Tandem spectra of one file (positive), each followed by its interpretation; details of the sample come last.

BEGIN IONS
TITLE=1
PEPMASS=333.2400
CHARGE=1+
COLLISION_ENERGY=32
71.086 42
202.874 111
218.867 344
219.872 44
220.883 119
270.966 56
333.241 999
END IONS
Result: Ion formula probably C19H34NaO3+. This ion alone may not settle the call. It comes off at 15.9 min.

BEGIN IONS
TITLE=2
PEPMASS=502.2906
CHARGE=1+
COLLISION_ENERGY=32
51.024 28
55.055 42 C4H7+
57.034 35
57.070 46 C4H9+
67.055 42 C5H7+
69.070 106 C5H9+
71.086 25
81.070 81 C6H9+
83.086 109 C6H11+
93.069 33
95.086 95 C7H11+
97.101 75 C7H13+
107.085 32
109.101 51 C8H13+
111.117 26
120.966 999
121.101 64 C9H13+
135.117 64 C10H15+
145.998 69 C2H6NNaO3P+
149.133 27
164.008 979 C2H8NNaO4P+
195.003 49 C3H9NaO6P+
265.253 21
339.289 962 C21H39O3+
361.271 90 C21H38NaO3+
459.248 897 C21H41NaO7P+ loss of C2H5N
502.290 526 C23H46NNaO7P+ precursor
END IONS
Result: Ion formula C23H46NNaO7P+; adduct and structure open. Class: Glycerophospholipids. (p = 1.00). It comes off at 15.7 min.

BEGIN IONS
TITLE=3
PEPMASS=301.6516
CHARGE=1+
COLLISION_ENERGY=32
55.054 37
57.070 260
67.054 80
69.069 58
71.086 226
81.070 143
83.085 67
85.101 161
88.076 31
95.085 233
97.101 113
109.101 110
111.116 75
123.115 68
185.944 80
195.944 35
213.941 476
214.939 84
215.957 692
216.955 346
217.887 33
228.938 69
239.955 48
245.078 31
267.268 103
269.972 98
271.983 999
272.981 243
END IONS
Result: Fragments with one fitting formula: 97.101 C7H13+, 95.085 C7H11+, 85.101 C6H13+, 81.070 C6H9+, 71.086 C5H11+, 69.069 C5H9+, 67.054 C5H7+, 57.070 C4H9+. The spectrum may be mixed. It comes off at 16.3 min.

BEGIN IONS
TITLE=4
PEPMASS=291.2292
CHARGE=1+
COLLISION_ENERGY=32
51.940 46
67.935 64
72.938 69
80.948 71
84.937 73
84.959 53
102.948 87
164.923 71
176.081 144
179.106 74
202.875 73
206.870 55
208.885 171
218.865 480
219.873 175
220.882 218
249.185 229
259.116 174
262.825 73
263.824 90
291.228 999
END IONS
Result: Ion formula C17H32NaO2+; adduct and structure open. This ion alone may not settle the call. The spectrum may be mixed. It comes off at 15.3 min.

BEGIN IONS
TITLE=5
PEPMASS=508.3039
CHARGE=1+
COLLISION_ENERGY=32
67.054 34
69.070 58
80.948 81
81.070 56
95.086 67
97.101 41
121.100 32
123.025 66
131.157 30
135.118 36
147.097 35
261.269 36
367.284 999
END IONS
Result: Precursor loses C2H8NO4P to 367.284. Fragments with one fitting formula: 95.086 C7H11+, 81.070 C6H9+, 69.070 C5H9+. It comes off at 15.9 min.

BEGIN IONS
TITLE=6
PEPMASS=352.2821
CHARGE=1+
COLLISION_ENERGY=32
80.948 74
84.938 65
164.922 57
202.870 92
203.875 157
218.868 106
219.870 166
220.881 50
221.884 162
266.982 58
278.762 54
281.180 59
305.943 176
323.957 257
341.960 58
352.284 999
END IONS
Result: Ion formula C19H39NNaO3+; adduct and structure open. This ion alone may not settle the call. The spectrum may be mixed. It comes off at 15.3 min.

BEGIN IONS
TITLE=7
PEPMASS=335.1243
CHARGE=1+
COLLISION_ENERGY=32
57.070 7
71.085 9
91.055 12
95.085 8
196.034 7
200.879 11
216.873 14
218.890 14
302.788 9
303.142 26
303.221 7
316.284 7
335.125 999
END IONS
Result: Ion formula probably C19H20NaO4+. This ion alone may not settle the call. It comes off at 16.2 min.

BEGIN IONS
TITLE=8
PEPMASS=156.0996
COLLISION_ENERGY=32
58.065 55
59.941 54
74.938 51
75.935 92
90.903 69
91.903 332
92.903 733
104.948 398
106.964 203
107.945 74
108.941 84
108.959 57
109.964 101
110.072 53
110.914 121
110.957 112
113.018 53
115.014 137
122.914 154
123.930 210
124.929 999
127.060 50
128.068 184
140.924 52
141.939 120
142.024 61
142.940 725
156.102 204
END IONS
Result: Precursor loses C2H4 to 128.068. Fragments with one fitting formula: 110.072 C5H8N3+, 58.065 C3H8N+. It comes off at 16.2 min.

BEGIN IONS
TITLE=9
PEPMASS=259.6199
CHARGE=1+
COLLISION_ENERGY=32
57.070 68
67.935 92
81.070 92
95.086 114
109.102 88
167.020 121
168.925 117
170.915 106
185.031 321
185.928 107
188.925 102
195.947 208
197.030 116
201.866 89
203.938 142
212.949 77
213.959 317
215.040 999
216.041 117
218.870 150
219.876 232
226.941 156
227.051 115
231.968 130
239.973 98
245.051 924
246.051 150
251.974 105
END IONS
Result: Fragments with one fitting formula: 57.070 C4H9+. The spectrum may be mixed. It comes off at 16.1 min.

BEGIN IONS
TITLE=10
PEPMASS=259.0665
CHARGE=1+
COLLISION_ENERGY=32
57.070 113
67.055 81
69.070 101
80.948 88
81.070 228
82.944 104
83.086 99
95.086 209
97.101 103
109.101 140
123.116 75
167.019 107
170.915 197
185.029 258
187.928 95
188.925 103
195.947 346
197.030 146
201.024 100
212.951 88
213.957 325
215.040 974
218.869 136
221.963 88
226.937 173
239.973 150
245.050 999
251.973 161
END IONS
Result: Fragments with one fitting formula: 57.070 C4H9+. The spectrum may be mixed. It comes off at 16.1 min.

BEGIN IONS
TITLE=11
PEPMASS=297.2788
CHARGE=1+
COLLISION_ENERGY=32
55.055 220 C4H7+
57.070 427 C4H9+
69.070 710 C5H9+
71.086 342 C5H11+
81.070 519 C6H9+
83.085 596 C6H11+
85.101 252 C6H13+
93.070 274 C7H9+
95.085 643 C7H11+
97.065 328 C6H9O+
97.101 633 C7H13+
107.086 385 C8H11+
109.101 456 C8H13+
111.081 224 C7H11O+
111.117 350 C8H15+
121.101 566 C9H13+
123.117 226 C9H15+
125.097 174 C8H13O+
135.117 615 C10H15+
139.113 187 C9H15O+
149.133 499 C11H17+
153.128 178 C10H17O+
163.148 361 C12H19+
177.165 241
247.242 999 C18H31+ loss of CH6O2
265.252 800 C18H33O+ loss of CH4O
281.051 264
283.031 481
END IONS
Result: Tentatively the lipid FA 18:1 methyl ester (C19H36O2, [M+H]+). (p = 0.64). It comes off at 16.1 min.

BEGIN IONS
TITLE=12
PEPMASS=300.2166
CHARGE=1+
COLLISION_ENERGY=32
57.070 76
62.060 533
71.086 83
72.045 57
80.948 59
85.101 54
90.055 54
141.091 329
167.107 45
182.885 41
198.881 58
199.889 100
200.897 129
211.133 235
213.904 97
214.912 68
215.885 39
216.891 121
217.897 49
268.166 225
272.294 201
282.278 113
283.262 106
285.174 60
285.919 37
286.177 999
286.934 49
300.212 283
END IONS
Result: Ion formula probably C16H30NO4+. This spectrum alone may not be enough to confirm it. The spectrum may be mixed. It comes off at 15.9 min.

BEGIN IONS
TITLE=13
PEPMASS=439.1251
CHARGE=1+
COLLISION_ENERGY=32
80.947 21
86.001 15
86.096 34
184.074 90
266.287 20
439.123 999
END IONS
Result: Fragments with one fitting formula: 86.096 C5H12N+. It comes off at 16.5 min.

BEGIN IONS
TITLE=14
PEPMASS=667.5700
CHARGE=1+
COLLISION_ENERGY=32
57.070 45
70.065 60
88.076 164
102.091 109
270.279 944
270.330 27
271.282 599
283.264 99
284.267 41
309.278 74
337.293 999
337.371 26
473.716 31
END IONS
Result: Fragments with one fitting formula: 102.091 C5H12NO+, 88.076 C4H10NO+, 70.065 C4H8N+. It comes off at 16.2 min.

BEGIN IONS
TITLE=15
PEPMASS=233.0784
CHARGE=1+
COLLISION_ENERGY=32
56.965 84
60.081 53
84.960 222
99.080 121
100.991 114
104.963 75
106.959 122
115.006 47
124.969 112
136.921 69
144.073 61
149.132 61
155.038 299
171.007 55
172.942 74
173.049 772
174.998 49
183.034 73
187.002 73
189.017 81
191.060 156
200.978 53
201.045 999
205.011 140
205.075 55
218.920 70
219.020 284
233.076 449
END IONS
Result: Fragments with one fitting formula: 99.080 C6H11O+, 60.081 C3H10N+. The spectrum may be mixed. It comes off at 15.8 min.

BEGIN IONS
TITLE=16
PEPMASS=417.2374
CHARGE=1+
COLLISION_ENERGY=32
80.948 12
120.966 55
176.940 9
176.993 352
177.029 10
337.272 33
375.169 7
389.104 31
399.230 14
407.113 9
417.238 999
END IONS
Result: Candidate ion formulas, none certain: C19H39NaO6P+ (47% of fragment height). It comes off at 16.0 min.

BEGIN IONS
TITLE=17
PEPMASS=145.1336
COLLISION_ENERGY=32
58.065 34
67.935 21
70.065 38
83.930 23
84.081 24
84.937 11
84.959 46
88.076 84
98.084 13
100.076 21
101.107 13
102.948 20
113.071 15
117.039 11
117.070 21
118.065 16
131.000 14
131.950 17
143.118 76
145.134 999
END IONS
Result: Likely 2-(4-methylpiperazin-1-yl)ethanol, CN1CCN(CCO)CC1 (C7H16N2O, [M+H]+). The spectrum may be mixed. It comes off at 16.4 min.

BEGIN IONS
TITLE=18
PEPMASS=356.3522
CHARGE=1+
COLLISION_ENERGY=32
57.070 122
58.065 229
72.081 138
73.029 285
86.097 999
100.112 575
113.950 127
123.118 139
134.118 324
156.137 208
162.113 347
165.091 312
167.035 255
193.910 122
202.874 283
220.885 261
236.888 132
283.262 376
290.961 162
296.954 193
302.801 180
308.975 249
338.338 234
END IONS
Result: Ion formula probably C22H46NO2+. The spectrum may be mixed. It comes off at 16.1 min.

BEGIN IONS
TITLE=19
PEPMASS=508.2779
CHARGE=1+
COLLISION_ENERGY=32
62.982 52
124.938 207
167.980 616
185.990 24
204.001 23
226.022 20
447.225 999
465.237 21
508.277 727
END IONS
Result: Candidate ion formulas, none certain: C27H39N3NaO5+ (67% of fragment height). It comes off at 16.1 min.

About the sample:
Organism: Homo sapiens
Instrument: Thermo Q Exactive HF-X Orbitrap
Preparation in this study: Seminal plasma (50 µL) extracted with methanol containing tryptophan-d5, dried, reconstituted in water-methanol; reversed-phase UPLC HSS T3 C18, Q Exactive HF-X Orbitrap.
Sample metadata: birth outcome: Live birth; material: seminal plasma; clinical group: normal semen quality; seminal quality: NSQ
Title: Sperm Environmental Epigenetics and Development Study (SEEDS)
